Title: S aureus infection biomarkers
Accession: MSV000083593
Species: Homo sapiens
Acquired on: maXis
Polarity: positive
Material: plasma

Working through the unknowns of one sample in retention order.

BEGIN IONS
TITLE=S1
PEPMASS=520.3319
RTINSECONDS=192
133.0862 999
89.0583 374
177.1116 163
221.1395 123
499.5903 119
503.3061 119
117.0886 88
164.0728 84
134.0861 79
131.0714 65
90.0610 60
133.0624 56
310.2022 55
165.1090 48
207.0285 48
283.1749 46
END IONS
[M+NH4]+ of C22H46O12, probably undecaethylene glycol, OCCOCCOCCOCCOCCOCCOCCOCCOCCOCCOCCO. Likely class: Organooxygen compounds. This scan alone may not settle the call. Confidence 0.90.
Ranked candidates for C22H46O12 [M+NH4]+: undecaethylene glycol, OCCOCCOCCOCCOCCOCCOCCOCCOCCOCCOCCO, p=90%; something else, p=10%

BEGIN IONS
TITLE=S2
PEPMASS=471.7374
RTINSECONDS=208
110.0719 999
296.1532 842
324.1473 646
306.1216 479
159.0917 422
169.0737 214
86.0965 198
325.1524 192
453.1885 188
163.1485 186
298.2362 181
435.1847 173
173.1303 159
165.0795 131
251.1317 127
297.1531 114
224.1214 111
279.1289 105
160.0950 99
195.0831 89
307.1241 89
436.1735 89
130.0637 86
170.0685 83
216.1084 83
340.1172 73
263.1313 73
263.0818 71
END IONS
By mass alone: 130.0637 C9H8N+, 86.0965 C5H12N+. Possible markers: 86.0965 (leucine or isoleucine immonium).

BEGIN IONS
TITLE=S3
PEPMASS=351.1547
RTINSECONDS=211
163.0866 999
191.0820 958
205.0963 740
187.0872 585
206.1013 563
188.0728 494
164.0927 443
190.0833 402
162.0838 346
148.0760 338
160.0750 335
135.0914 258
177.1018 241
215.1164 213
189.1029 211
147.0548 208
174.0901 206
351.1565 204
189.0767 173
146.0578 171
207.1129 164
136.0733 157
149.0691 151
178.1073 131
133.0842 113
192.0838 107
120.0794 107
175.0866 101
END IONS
Losses from the precursor: C6H10O4 to 205.0963, C6H10O5 to 189.1029, C8H13NO5 to 148.0760. By mass alone: 135.0914 C8H11N2+, 120.0794 C8H10N+.

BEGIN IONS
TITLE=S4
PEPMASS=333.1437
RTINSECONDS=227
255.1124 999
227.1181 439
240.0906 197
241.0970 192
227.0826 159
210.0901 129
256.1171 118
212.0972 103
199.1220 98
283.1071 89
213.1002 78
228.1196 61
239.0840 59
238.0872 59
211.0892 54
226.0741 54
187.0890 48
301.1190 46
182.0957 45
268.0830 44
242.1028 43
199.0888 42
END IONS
Tentative composition C17H21N2O5+. Another ion of the same compound would help confirm this. Confidence 0.66.

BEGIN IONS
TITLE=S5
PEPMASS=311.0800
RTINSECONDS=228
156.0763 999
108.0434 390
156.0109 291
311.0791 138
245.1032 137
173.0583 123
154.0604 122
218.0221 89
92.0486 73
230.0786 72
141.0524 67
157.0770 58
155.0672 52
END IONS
[M+H]+ of C12H14N4O4S, probably Sulfadimethoxine, COc1cc(NS(=O)(=O)c2ccc(N)cc2)nc(OC)n1. Likely class: Benzene and substituted derivatives. Confidence 0.78.
Ranked candidates for C12H14N4O4S [M+H]+: Sulfadimethoxine, COc1cc(NS(=O)(=O)c2ccc(N)cc2)nc(OC)n1, p=78%; sulphamoprine, COc1cc(OC)nc(NS(=O)(=O)c2ccc(N)cc2)n1, p=9%; Sulfadoxine, COc1ncnc(NS(=O)(=O)c2ccc(N)cc2)c1OC, p=5%; something else, p=8%

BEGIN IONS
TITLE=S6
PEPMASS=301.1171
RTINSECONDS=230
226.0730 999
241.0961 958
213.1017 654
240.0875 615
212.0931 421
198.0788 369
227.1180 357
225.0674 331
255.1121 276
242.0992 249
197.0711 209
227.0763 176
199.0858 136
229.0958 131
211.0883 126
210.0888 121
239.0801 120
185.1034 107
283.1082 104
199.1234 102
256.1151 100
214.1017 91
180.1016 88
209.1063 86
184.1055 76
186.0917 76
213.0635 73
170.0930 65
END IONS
Losses from the precursor: CH2O2 to 255.1121, C2H4O2 to 241.0961. C16H17N2O4+; most likely C16H16N2O4 as [M+H]+. No structure assigned. Confidence 0.77.

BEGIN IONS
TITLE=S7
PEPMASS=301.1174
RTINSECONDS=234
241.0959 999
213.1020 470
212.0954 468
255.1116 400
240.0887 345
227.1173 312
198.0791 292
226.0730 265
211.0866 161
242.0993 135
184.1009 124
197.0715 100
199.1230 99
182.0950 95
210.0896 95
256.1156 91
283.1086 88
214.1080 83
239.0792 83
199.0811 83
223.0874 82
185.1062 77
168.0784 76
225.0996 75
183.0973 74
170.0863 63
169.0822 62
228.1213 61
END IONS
Losses from the precursor: CH2O2 to 255.1116, C2H4O2 to 241.0959, C2H2O3 to 227.1173. C16H17N2O4+; most likely C16H16N2O4 as [M+H]+. No structure assigned. Confidence 0.76.

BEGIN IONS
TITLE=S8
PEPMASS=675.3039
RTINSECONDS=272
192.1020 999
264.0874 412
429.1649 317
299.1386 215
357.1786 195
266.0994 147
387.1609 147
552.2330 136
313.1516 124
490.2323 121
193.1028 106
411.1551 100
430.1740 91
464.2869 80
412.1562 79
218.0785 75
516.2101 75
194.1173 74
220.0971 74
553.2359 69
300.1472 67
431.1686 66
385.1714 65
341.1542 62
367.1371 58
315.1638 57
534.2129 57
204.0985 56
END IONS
Formula candidates: C37H47N4O4S2+ 0.10.

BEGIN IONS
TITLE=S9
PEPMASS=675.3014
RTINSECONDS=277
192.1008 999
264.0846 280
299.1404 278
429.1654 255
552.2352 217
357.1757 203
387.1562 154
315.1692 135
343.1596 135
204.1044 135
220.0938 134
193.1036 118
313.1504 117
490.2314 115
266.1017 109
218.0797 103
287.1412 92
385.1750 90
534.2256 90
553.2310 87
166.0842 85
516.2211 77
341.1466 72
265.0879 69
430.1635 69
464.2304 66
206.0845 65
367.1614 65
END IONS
Formula candidates: C37H47N4O4S2+ 0.30.

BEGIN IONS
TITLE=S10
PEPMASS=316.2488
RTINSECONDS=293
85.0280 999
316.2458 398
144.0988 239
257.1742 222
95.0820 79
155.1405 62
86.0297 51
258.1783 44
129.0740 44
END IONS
Losses from the precursor: C3H9N to 257.1742. The ion is C17H34NO4+. This scan alone may not settle the call. Confidence 0.95.

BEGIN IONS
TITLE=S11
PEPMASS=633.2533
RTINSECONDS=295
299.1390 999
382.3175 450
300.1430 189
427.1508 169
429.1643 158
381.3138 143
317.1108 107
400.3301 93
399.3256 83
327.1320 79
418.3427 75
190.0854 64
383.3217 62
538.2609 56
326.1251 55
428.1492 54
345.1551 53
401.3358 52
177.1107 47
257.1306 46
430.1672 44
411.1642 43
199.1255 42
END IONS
Tentative composition C33H37N4O9+. This spectrum alone may not be enough to confirm it. Confidence 0.74.

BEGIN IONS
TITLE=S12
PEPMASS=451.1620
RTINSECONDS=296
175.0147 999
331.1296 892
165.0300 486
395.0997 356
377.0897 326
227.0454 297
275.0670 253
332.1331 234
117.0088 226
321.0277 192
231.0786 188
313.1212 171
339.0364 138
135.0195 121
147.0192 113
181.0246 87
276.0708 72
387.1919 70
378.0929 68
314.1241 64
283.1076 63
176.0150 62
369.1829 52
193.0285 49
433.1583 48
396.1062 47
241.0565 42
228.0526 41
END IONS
Losses from the precursor: C4H8 to 395.0997. Tentative composition C19H33O8P2+. Confidence 0.61.

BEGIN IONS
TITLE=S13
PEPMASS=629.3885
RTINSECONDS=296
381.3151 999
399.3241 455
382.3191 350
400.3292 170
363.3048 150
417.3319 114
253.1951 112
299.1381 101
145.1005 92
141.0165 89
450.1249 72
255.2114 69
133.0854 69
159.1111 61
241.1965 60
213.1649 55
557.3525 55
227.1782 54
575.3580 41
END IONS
The ion is C33H57O11+. This scan alone may not settle the call. Much of the strong signal is not assigned to this ion.

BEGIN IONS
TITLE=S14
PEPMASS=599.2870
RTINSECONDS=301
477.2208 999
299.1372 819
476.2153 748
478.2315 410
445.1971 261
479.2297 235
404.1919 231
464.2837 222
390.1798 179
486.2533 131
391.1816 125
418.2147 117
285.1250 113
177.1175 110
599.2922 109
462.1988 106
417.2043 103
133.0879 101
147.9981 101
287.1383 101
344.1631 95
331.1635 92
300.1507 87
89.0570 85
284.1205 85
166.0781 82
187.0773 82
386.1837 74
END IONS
Tentative composition C34H39N4O6+. This scan alone may not settle the call. Confidence 0.69.
Ranked candidates for C34H38N4O6 [M+H]+: C=CC1=C(C)C(=O)NC1=Cc1[nH]c(C(C)c2[nH]c(C=C3NC(=O)C(C)=C3C=C)c(C)c2CCC(=O)O)c(CCC(=O)O)c1C, p=13%; C=CC1=C(C)C(=Cc2[nH]c(Cc3[nH]c(C=C4NC(=O)C(C)=C4C=C)c(C)c3CCC(=O)O)c(CCC(=O)OC)c2C)NC1=O, p=7%; C=CC1=C(C)C(=O)NC1=CC1=NC(C(C)c2[nH]c(C=C3NC(=O)C(C)=C3C=C)c(C)c2CCC(=O)O)C(CCC(=O)O)=C1C, p=6%; something else, p=74%

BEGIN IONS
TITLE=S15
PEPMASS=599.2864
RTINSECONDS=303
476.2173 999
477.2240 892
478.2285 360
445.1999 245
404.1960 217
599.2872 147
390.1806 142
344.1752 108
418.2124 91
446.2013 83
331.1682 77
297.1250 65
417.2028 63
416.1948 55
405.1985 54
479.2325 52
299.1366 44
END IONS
C34H39N4O6+; most likely C34H38N4O6 as [M+H]+. No structure assigned. Likely class: Tetrapyrroles and derivatives. Confidence 0.88.

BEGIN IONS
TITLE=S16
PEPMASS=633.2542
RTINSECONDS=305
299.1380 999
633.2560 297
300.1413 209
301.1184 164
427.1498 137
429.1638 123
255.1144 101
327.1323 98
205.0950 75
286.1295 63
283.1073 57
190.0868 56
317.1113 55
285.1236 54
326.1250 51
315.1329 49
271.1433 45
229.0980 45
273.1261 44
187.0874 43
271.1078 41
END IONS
Tentative composition C33H37N4O9+. Confidence 0.66.

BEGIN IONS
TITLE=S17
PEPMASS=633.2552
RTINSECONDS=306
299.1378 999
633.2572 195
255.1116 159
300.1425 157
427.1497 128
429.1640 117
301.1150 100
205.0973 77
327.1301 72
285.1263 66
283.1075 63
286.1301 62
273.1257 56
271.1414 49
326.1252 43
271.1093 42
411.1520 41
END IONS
Tentative composition C33H37N4O9+. Confidence 0.66.

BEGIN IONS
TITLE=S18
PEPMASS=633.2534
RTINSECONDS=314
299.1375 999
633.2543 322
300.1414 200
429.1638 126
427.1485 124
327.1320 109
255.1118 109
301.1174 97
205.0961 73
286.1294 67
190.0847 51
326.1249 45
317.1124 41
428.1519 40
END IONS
Tentative composition C33H37N4O9+. Confidence 0.66.

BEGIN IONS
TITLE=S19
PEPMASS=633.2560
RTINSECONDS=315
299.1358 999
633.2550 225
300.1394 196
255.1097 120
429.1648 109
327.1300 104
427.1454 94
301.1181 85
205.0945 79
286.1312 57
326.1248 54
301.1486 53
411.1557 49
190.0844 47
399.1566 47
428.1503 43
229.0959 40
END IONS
Tentative composition C33H37N4O9+. Confidence 0.66.
